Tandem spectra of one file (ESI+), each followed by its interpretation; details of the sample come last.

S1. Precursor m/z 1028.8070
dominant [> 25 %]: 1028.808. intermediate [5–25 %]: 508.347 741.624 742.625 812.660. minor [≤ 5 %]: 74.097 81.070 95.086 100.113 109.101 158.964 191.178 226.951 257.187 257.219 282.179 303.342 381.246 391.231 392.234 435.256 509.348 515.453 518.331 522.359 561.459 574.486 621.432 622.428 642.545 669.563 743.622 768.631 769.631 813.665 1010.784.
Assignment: By mass alone: 100.113 C6H14N+, 95.086 C7H11+. Formula: undetermined. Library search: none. Observed at 777 s.

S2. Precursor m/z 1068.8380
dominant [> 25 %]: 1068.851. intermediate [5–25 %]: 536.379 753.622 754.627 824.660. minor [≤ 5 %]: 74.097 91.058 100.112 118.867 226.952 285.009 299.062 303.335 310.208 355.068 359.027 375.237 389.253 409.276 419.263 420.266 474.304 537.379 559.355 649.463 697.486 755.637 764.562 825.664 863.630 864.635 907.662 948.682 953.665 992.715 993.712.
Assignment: By mass alone: 100.112 C6H14N+. Formula: undetermined. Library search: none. Observed at 776 s.

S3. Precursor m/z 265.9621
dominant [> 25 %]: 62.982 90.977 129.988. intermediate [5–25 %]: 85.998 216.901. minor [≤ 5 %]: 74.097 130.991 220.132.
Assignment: Reads as inorganic or metal-containing ion. Observed at 776 s.

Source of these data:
Source given for the study: environmental samples
Acquired on: Q Exactive HF
Study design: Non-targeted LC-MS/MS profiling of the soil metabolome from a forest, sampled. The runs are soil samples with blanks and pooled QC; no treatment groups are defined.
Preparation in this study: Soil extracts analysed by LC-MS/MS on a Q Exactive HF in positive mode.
Setting: forest
Material: forest soil
Method: positive mode LC-MS/MS, Q Exactive HF
Title: Tuebingen Forest Soil Meta-Metabolome
MassIVE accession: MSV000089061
